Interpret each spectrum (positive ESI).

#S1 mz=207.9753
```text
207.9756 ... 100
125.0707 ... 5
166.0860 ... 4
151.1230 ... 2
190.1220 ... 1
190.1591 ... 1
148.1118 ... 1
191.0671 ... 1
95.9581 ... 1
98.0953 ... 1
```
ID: No confident match or formula. RT = 81.5 min

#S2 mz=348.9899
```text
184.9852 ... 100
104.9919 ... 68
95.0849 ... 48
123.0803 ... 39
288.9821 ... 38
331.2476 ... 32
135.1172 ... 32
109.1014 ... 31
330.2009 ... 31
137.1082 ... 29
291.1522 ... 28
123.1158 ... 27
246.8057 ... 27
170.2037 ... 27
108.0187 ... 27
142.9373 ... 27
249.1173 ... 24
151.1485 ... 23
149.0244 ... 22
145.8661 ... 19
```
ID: Small ions: 135.1172 C10H15+, 123.0803 C8H11O+, 109.1014 C8H13+, 108.0187 C4H2N3O+, 95.0849 C7H11+. RT = 81.8 min

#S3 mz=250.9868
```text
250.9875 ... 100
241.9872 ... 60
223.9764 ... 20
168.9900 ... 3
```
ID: Likely inorganic or metal-containing ion. RT = 81.8 min

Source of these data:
Organism: Homo sapiens
MS platform: LTQ Orbitrap Velos
Material: Calu-3 2B4 cells
Time: 3 hours
Treatment: mock infection
Method: lipidomics, positive mode
Data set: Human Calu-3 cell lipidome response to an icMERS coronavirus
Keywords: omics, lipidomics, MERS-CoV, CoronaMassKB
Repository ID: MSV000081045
